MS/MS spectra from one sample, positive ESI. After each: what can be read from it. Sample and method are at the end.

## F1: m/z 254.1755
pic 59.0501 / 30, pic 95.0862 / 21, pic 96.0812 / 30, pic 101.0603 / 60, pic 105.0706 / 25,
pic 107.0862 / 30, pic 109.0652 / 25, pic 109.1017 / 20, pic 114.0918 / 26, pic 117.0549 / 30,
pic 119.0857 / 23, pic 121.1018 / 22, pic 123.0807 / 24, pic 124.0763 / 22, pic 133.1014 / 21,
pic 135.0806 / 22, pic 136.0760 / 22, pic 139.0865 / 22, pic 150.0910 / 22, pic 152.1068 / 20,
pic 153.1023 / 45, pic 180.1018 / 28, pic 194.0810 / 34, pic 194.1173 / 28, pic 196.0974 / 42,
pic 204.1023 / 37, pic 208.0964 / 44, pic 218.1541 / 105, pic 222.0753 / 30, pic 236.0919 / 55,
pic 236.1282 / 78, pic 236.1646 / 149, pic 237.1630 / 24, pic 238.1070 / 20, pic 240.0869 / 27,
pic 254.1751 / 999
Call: Likely formula C14H23NO3 ([M+H]+, ion C14H24NO3+). RT 229 s.
Fragment ions: 254.1751: C14H24NO3+ (precursor) | 236.1646: C14H22NO2+ (H2O lost) | 218.1541: C14H20NO+ (2 H2O lost) | 196.0974: C10H14NO3+ (C4H10 lost) | 194.1173: C11H16NO2+ (C3H8O lost) | 180.1018: C10H14NO2+ (C4H10O lost) | 152.1068: C9H14NO+ | 150.0910: C9H12NO+ | 136.0760: C8H10NO+ | 135.0806: C9H11O+ | 124.0763: C7H10NO+ | 119.0857: C9H11+ | 117.0549: C5H9O3+ | 114.0918: C6H12NO+ | 109.1017: C8H13+ | 109.0652: C7H9O+ | 107.0862: C8H11+ | 105.0706: C8H9+ | 101.0603: C5H9O2+ | 96.0812: C6H10N+ | 95.0862: C7H11+ | 59.0501: C3H7O+

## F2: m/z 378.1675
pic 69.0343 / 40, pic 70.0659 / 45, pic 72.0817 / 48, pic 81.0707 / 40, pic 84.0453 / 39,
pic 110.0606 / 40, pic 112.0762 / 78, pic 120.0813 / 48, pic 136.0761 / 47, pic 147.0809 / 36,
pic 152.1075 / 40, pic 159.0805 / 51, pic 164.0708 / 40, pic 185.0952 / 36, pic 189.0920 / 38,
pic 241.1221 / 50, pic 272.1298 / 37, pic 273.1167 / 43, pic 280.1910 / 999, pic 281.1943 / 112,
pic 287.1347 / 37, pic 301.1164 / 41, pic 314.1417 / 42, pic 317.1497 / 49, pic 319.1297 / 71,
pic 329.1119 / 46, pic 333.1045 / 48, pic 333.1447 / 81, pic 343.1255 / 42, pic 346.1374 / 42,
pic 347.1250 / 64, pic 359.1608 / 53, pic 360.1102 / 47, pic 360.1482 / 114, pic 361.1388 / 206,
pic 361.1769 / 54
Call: Precursor loses H3PO4 to 280.1910. Small ions: 112.0762 C6H10NO+. Candidate ion formulas, none certain: C14H30NNaO7P+ 0.22. RT 230 s.

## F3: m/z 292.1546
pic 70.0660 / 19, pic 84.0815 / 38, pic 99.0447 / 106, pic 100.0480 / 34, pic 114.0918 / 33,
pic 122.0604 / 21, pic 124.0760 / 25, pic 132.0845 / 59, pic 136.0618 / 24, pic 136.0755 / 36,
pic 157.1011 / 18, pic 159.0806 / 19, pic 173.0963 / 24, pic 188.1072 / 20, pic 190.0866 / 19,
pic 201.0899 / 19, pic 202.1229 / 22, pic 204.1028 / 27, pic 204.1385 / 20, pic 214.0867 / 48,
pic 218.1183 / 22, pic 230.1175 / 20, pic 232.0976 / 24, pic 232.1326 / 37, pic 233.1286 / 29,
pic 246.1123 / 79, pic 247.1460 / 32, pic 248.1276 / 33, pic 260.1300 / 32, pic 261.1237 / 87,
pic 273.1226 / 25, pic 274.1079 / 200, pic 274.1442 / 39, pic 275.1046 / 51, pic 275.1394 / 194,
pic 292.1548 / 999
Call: Likely formula C16H21NO4 ([M+H]+, ion C16H22NO4+). RT 230 s.

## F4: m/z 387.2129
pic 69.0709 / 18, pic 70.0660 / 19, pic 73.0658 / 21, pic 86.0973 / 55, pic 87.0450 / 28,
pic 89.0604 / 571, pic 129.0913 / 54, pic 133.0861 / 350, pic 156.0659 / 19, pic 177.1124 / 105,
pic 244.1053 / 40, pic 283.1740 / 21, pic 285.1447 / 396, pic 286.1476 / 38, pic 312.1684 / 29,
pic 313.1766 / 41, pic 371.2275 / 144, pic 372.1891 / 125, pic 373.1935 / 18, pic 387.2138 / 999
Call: Small ions: 89.0604 C4H9O2+, 86.0973 C5H12N+. Commonly read as 89.0604 (polyethylene glycol unit), though other structures fit. Candidate ion formulas, none certain: C18H31N2O7+ 0.29. RT 230 s.

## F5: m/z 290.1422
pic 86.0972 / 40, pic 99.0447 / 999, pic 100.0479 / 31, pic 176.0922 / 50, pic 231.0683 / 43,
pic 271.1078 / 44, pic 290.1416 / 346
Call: Candidate ion formulas, none certain: C13H24NO4S+ 0.74. If right, neutral C13H23NO4S, [M+H]+. Assuming C13H24NO4S+: main product ions: 231.0683 C10H15O4S+, 176.0922 C7H14NO4+, 99.0447 C5H7O2+. RT 231 s.

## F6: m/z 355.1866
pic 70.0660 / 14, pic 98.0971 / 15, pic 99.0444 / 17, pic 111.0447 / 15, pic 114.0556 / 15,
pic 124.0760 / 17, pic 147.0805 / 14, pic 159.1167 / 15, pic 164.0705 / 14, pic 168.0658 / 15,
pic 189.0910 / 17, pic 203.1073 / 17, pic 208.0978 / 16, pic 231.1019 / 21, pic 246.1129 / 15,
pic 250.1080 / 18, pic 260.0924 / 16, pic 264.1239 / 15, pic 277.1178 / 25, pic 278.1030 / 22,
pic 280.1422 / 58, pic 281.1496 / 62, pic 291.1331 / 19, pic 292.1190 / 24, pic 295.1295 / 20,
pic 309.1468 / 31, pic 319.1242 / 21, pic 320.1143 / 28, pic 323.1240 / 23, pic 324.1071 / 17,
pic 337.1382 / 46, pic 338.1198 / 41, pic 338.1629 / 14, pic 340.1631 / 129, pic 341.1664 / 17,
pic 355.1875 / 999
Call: Ion formula probably C17H27N2O6+. This ion alone may not settle the call. RT 232 s.
Fragment ions: 355.1875: C17H27N2O6+ (precursor) | 340.1631: C16H24N2O6+• | 338.1629: C17H24NO6+ (NH3 lost) | 309.1468: C15H21N2O5+ (C2H6O lost) | 295.1295: C14H19N2O5+ (C3H8O lost) | 292.1190: C15H18NO5+ (C2H9NO lost) | 281.1496: C14H21N2O4+ (C3H6O2 lost) | 280.1422: C14H20N2O4+• | 278.1030: C14H16NO5+ (C3H11NO lost) | 277.1178: C14H17N2O4+ (C3H10O2 lost) | 264.1239: C14H18NO4+ (C3H9NO2 lost) | 260.0924: C14H14NO4+ (C3H13NO2 lost) | 250.1080: C13H16NO4+ | 246.1129: C14H16NO3+ | 231.1019: C14H15O3+ | 208.0978: C11H14NO3+ | 203.1073: C13H15O2+ | 189.0910: C12H13O2+ | 168.0658: C8H10NO3+ | 164.0705: C9H10NO2+ | 159.1167: C12H15+ | 147.0805: C10H11O+ | 124.0760: C7H10NO+ | 114.0556: C5H8NO2+ | 111.0447: C6H7O2+ | 99.0444: C5H7O2+ | 98.0971: C6H12N+ | 70.0660: C4H8N+

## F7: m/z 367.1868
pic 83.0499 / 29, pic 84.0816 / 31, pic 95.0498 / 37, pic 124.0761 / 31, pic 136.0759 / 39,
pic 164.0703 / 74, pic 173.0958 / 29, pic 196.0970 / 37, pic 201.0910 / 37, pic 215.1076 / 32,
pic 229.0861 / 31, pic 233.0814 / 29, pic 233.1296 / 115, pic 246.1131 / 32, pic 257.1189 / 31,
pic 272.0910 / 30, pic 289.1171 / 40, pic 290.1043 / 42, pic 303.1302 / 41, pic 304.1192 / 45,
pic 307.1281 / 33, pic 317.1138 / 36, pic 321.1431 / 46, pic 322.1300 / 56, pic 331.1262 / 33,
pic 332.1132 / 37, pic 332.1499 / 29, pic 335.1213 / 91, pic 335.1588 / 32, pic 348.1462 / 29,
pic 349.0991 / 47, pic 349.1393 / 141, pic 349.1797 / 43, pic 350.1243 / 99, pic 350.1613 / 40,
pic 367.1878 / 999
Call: Ion formula probably C18H27N2O6+. This ion alone may not settle the call. RT 233 s.
Fragment ions: 367.1878: C18H27N2O6+ (precursor) | 350.1613: C18H24NO6+ (NH3 lost) | 332.1499: C18H22NO5+ (H2O + NH3 lost) | 322.1300: C16H20NO6+ (C2H7N lost) | 304.1192: C16H18NO5+ (C2H9NO lost) | 290.1043: C15H16NO5+ (C3H11NO lost) | 257.1189: C16H17O3+ | 246.1131: C14H16NO3+ | 233.1296: C13H17N2O2+ | 233.0814: C13H13O4+ | 215.1076: C14H15O2+ | 201.0910: C13H13O2+ | 196.0970: C10H14NO3+ | 173.0958: C12H13O+ | 164.0703: C9H10NO2+ | 136.0759: C8H10NO+ | 124.0761: C7H10NO+ | 95.0498: C6H7O+ | 84.0816: C5H10N+ | 83.0499: C5H7O+

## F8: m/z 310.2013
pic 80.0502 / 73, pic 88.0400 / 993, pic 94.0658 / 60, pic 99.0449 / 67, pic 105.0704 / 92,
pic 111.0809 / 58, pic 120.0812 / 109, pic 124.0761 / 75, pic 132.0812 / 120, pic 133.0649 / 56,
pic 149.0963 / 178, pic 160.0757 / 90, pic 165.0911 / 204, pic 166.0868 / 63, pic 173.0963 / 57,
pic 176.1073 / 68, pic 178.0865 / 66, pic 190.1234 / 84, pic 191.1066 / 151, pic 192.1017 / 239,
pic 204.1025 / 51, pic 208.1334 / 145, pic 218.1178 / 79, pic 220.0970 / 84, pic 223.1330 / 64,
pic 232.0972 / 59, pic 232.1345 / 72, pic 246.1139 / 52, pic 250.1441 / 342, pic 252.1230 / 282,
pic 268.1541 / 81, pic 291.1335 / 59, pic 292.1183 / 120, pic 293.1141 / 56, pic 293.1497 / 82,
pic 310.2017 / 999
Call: Likely formula C17H27NO4 ([M+H]+, ion C17H28NO4+). RT 233 s.
Fragment ions: 310.2017: C17H28NO4+ (precursor) | 268.1541: C14H22NO4+ (C3H6 lost) | 252.1230: C13H18NO4+ (C4H10 lost) | 250.1441: C14H20NO3+ (C3H8O lost) | 232.1345: C14H18NO2+ (C3H10O2 lost) | 223.1330: C13H19O3+ (C4H9NO lost) | 208.1334: C12H18NO2+ | 192.1017: C11H14NO2+ | 191.1066: C12H15O2+ | 190.1234: C12H16NO+ | 178.0865: C10H12NO2+ | 176.1073: C11H14NO+ | 166.0868: C9H12NO2+ | 165.0911: C10H13O2+ | 160.0757: C10H10NO+ | 149.0963: C10H13O+ | 133.0649: C9H9O+ | 132.0812: C9H10N+ | 124.0761: C7H10NO+ | 120.0812: C8H10N+ | 111.0809: C7H11O+ | 105.0704: C8H9+ | 99.0449: C5H7O2+ | 94.0658: C6H8N+ | 88.0400: C3H6NO2+ | 80.0502: C5H6N+

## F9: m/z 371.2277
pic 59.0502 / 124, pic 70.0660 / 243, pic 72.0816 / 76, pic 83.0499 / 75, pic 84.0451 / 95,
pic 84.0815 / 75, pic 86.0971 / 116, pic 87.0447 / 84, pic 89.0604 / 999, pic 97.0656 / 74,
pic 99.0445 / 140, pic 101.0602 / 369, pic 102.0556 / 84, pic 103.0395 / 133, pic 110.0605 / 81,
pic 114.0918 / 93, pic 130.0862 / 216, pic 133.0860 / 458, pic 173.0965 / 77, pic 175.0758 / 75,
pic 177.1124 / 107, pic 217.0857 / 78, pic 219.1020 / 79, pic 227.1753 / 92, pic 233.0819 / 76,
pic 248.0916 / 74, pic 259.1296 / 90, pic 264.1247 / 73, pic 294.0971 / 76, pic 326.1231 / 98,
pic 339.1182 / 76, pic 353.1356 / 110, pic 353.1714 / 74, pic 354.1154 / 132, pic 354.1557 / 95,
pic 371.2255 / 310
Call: Small ions: 103.0395 C4H7O3+, 102.0556 C4H8NO2+, 101.0602 C5H9O2+, 97.0656 C6H9O+, 89.0604 C4H9O2+, 87.0447 C4H7O2+, 86.0971 C5H12N+, 84.0815 C5H10N+, 84.0451 C4H6NO+, 83.0499 C5H7O+, 72.0816 C4H10N+, 70.0660 C4H8N+, 59.0502 C3H7O+. Commonly read as 89.0604 (polyethylene glycol unit), 70.0660 (proline immonium), though other structures fit. RT 234 s.

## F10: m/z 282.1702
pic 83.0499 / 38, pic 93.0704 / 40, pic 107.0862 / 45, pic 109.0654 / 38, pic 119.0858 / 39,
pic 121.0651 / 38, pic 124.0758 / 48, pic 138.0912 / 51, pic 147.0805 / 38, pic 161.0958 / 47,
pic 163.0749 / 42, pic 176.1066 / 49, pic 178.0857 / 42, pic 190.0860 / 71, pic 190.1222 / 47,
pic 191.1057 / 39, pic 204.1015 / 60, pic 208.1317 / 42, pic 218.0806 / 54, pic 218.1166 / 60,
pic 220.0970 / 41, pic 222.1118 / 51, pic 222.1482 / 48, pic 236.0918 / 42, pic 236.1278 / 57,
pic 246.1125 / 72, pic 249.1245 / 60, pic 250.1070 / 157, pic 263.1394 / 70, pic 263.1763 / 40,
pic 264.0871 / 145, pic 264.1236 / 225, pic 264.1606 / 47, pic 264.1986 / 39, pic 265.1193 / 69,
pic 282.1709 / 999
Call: Ion formula probably C15H24NO4+. RT 235 s.

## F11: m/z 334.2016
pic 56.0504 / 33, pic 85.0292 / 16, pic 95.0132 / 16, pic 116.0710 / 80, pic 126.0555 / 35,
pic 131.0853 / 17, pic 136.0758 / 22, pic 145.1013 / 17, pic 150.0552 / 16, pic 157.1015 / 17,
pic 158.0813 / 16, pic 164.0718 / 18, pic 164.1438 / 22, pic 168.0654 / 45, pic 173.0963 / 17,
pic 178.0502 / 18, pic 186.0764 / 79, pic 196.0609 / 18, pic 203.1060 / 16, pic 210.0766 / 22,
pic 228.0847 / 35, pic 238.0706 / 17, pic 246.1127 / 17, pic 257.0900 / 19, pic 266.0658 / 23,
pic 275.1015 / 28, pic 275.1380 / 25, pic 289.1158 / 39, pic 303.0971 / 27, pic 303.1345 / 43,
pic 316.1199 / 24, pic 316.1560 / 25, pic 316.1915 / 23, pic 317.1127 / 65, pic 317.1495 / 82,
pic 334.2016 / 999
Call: Ion formula probably C19H28NO4+. This scan alone may not settle the call. RT 235 s.
Fragment ions: 334.2016: C19H28NO4+ (precursor) | 316.1915: C19H26NO3+ (H2O lost) | 246.1127: C14H16NO3+ (C5H12O lost) | 210.0766: C10H12NO4+ | 196.0609: C9H10NO4+ | 186.0764: C8H12NO4+ | 178.0502: C9H8NO3+ | 173.0963: C12H13O+ | 168.0654: C8H10NO3+ | 164.1438: C11H18N+ | 164.0718: C9H10NO2+ | 158.0813: C7H12NO3+ | 157.1015: C12H13+ | 150.0552: C8H8NO2+ | 145.1013: C11H13+ | 136.0758: C8H10NO+ | 131.0853: C10H11+ | 126.0555: C6H8NO2+ | 116.0710: C5H10NO2+ | 95.0132: C5H3O2+ | 85.0292: C4H5O2+ | 56.0504: C3H6N+

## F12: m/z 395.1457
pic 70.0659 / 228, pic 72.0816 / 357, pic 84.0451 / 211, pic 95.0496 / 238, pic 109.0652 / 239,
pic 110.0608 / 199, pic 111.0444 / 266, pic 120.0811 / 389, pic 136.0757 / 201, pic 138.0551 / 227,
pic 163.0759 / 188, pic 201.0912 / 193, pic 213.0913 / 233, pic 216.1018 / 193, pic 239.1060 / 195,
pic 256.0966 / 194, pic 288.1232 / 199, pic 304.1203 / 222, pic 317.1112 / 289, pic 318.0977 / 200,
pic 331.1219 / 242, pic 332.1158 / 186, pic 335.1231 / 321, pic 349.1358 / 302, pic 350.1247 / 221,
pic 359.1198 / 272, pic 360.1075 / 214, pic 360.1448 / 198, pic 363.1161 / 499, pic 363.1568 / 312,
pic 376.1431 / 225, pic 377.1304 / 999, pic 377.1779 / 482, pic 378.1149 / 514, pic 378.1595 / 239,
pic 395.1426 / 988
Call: Precursor loses CH3NO to 350.1247. Small ions: 120.0811 C8H10N+, 110.0608 C6H8NO+, 95.0496 C6H7O+, 84.0451 C4H6NO+, 72.0816 C4H10N+, 70.0659 C4H8N+. Commonly read as 120.0811 (phenylalanine immonium), 84.0451 (glutamate or glutamine fragment), 70.0659 (proline immonium), though other structures fit. RT 236 s.

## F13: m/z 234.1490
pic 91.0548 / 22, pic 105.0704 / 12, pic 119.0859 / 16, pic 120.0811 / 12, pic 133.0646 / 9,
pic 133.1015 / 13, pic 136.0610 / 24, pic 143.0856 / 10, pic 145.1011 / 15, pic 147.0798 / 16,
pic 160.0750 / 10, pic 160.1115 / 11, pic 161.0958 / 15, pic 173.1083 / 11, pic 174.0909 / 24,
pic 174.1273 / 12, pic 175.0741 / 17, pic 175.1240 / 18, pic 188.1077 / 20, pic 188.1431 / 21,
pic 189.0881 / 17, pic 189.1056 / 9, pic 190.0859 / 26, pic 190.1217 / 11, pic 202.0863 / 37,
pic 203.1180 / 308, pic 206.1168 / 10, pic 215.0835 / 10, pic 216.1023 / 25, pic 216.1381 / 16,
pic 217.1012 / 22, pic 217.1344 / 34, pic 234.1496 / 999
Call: Ion formula probably C14H20NO2+. This scan alone may not settle the call. RT 236 s.

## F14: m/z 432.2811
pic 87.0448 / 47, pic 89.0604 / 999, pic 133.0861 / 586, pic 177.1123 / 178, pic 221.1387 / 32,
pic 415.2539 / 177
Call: [M+NH4]+ of C18H38O10, probably Nonaethylene glycol, OCCOCCOCCOCCOCCOCCOCCOCCOCCO. Likely class: Organooxygen compounds. RT 236 s.
Possible structures for C18H38O10 [M+NH4]+ (probability): Nonaethylene glycol, OCCOCCOCCOCCOCCOCCOCCOCCOCCO 0.88 | something else 0.12
Fragment ions: 415.2539: C18H39O10+ (NH3 lost) | 177.1123: C8H17O4+ (piece *CCOCCOCCOCCO) | 89.0604: C4H9O2+ (piece *CCOCCO) | 87.0448: C4H7O2+

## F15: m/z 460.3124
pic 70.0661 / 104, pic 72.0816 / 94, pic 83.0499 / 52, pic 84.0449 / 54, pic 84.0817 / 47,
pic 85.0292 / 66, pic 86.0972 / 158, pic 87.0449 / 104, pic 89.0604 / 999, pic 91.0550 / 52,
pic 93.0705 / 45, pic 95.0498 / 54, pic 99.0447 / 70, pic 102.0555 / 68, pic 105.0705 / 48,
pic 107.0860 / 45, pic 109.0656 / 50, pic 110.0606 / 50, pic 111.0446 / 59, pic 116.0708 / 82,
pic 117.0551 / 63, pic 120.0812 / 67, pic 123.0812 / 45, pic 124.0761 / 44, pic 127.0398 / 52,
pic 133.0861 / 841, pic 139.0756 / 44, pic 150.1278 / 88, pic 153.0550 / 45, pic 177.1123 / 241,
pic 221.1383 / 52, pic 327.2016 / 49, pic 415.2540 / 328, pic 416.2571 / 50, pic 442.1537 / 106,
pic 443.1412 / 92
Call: Likely formula C20H42O10 ([M+NH4]+, ion C20H46NO10+). Likely class: Organooxygen compounds. RT 237 s.
Possible structures for C20H42O10 [M+NH4]+ (probability): PEG-10EO, CCOCCOCCOCCOCCOCCOCCOCCOCCOCCO 0.30 | OCCOCCOCCOCCOCCCCOCCOCCOCCOCCO 0.28 | something else 0.42
Fragment ions: 415.2540: C18H39O10+ (C2H7N lost) | 327.2016: C14H31O8+ | 221.1383: C10H21O5+ | 177.1123: C8H17O4+ | 153.0550: C8H9O3+ | 150.1278: C10H16N+ | 139.0756: C8H11O2+ | 127.0398: C6H7O3+ | 117.0551: C5H9O3+ | 111.0446: C6H7O2+ | 109.0656: C7H9O+ | 107.0860: C8H11+ | 105.0705: C8H9+ | 99.0447: C5H7O2+ | 95.0498: C6H7O+ | 93.0705: C7H9+ | 91.0550: C7H7+ | 89.0604: C4H9O2+ | 87.0449: C4H7O2+ | 85.0292: C4H5O2+ | 83.0499: C5H7O+

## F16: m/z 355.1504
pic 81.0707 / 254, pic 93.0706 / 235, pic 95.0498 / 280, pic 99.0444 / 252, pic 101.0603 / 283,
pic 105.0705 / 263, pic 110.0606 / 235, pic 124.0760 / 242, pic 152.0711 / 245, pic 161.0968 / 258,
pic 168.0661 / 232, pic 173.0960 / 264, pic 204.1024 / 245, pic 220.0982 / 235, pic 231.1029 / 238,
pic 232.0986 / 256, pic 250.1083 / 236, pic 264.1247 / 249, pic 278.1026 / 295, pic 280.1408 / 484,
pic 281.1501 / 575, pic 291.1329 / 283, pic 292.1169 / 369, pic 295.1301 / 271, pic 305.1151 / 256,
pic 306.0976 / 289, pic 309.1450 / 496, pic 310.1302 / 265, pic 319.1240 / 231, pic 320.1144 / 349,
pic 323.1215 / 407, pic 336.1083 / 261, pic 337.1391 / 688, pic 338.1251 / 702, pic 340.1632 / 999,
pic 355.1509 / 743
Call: Ion formula probably C16H23N2O7+. This scan alone may not settle the call. RT 238 s.
Fragment ions: 355.1509: C16H23N2O7+ (precursor) | 338.1251: C16H20NO7+ (NH3 lost) | 337.1391: C16H21N2O6+ (H2O lost) | 320.1144: C16H18NO6+ (H2O + NH3 lost) | 310.1302: C15H20NO6+ (CH3NO lost) | 309.1450: C15H21N2O5+ (CH2O2 lost) | 306.0976: C15H16NO6+ (CH7NO lost) | 305.1151: C15H17N2O5+ (CH6O2 lost) | 295.1301: C14H19N2O5+ (C2H4O2 lost) | 281.1501: C14H21N2O4+ (C2H2O3 lost) | 278.1026: C14H16NO5+ (C2H7NO2 lost) | 264.1247: C14H18NO4+ (C2H5NO3 lost) | 250.1083: C13H16NO4+ | 232.0986: C13H14NO3+ | 231.1029: C14H15O3+ | 220.0982: C12H14NO3+ | 204.1024: C12H14NO2+ | 173.0960: C12H13O+ | 168.0661: C8H10NO3+ | 161.0968: C11H13O+ | 152.0711: C8H10NO2+ | 124.0760: C7H10NO+ | 110.0606: C6H8NO+ | 105.0705: C8H9+ | 101.0603: C5H9O2+ | 99.0444: C5H7O2+ | 95.0498: C6H7O+ | 93.0706: C7H9+ | 81.0707: C6H9+

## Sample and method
Listed for the study as a whole: Synechococcus, environmental samples
Acquired on: Q Exactive
Material: marine DOM
Method: Pos mode, MS2
Dataset: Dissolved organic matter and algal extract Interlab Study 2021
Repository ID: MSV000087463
